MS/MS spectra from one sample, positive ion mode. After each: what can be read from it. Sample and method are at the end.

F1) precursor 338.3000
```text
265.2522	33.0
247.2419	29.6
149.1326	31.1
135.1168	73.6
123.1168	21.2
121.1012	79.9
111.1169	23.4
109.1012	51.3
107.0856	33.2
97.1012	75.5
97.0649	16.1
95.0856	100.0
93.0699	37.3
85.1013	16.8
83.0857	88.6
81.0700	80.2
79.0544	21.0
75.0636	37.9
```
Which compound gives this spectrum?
Fragments with one fitting formula: 111.1169 C8H15+, 109.1012 C8H13+, 107.0856 C8H11+, 97.1012 C7H13+, 95.0856 C7H11+, 93.0699 C7H9+, 85.1013 C6H13+, 83.0857 C6H11+, 81.0700 C6H9+, 79.0544 C6H7+. RT 7.5 min.

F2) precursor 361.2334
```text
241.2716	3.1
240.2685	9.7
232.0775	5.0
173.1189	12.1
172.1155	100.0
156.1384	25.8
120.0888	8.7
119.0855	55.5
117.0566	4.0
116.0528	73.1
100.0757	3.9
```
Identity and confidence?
Best ion formula, uncertain: C18H37N2OS2+. RT 7.5 min.
Chance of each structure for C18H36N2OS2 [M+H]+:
CCCCN(CCCC)C(=S)OC(=S)N(CCCC)CCCC (in silico) (0.14)
something else (0.86)
Peak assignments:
m/z 240.2685 C16H34N+ (loss of C2H3NOS2)
m/z 172.1155 C9H18NS+ (loss of C9H19NOS)
m/z 156.1384 C9H18NO+
m/z 119.0855 C9H11+
m/z 116.0528 C5H10NS+

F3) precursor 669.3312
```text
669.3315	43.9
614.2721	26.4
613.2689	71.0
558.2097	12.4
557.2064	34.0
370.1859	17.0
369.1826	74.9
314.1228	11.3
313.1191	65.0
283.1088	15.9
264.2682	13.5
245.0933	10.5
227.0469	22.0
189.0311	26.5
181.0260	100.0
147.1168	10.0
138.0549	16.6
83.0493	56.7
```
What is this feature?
Losses from the precursor: C4H8 to 613.2689. Fragments with one fitting formula: 147.1168 C11H15+. Ranked ion formulas (unconfirmed): C41H46N2NaO5+ (100% of fragment height). RT 7.6 min.

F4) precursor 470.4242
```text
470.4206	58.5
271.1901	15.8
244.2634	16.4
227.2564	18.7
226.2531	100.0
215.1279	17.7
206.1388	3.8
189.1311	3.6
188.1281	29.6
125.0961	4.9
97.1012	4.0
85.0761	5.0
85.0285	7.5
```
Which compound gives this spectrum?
C28H56NO4+; most likely C28H55NO4 as [M+H]+. No structure assigned. Class: Fatty Acyls. RT 7.6 min.
Peak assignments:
m/z 470.4206 C28H56NO4+ (precursor)
m/z 271.1901 C15H27O4+ (loss of C13H29N)
m/z 244.2634 C15H34NO+
m/z 226.2531 C15H32N+
m/z 215.1279 C11H19O4+
m/z 188.1281 C9H18NO3+
m/z 125.0961 C8H13O+
m/z 85.0285 C4H5O2+

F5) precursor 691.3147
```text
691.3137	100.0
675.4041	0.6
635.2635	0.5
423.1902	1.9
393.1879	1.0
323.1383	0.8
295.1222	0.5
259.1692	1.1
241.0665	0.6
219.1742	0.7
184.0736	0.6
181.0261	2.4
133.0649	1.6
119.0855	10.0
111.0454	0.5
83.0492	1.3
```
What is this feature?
Best ion formula, uncertain: C34H54NaO9P2+. Another ion of the same compound would help confirm this. RT 7.6 min.
Peak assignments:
m/z 691.3137 C34H54NaO9P2+ (precursor)
m/z 259.1692 C17H23O2+
m/z 219.1742 C15H23O+
m/z 133.0649 C9H9O+
m/z 119.0855 C9H11+
m/z 83.0492 C5H7O+

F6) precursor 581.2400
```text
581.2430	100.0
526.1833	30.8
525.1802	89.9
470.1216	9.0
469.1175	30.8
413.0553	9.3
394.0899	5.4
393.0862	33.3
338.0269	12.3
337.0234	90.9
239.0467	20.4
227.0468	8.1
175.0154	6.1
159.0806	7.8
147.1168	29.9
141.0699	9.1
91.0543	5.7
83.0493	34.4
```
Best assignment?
Fragments with one fitting formula: 147.1168 C11H15+, 141.0699 C11H9+, 91.0543 C7H7+. RT 7.5 min.

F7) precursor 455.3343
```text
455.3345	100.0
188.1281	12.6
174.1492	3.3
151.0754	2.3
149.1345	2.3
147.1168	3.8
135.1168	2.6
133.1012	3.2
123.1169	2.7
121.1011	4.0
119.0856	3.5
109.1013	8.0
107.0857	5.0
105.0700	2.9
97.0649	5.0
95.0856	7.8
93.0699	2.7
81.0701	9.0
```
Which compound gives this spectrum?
C24H48NaO6+; most likely C24H48O6 as [M+Na]+. No structure assigned. Another ion of the same compound would help confirm this. RT 7.7 min.
Peak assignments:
m/z 455.3345 C24H48NaO6+ (precursor)
m/z 151.0754 C9H11O2+
m/z 147.1168 C11H15+
m/z 133.1012 C10H13+
m/z 119.0856 C9H11+
m/z 109.1013 C8H13+
m/z 107.0857 C8H11+
m/z 105.0700 C8H9+
m/z 97.0649 C6H9O+
m/z 95.0856 C7H11+
m/z 93.0699 C7H9+
m/z 81.0701 C6H9+

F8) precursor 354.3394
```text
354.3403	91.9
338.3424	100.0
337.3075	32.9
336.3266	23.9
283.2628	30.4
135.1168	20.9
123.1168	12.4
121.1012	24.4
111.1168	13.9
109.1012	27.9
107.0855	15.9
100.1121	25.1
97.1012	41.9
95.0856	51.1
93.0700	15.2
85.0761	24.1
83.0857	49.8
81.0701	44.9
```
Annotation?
Fragments with one fitting formula: 111.1168 C8H15+, 109.1012 C8H13+, 107.0855 C8H11+, 100.1121 C6H14N+, 97.1012 C7H13+, 95.0856 C7H11+, 93.0700 C7H9+, 85.0761 C4H9N2+, 83.0857 C6H11+, 81.0701 C6H9+. RT 7.6 min.

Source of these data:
Listed for the study as a whole: Homo sapiens, Propionibacterium acnes
MS platform: Q Exactive
Preparation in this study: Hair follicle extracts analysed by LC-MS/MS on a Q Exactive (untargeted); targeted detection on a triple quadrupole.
Title: hair follicles propimycin detection
Tags: skin, hair follicles, antibiotics, propimycin, cyclic peptide
Accession: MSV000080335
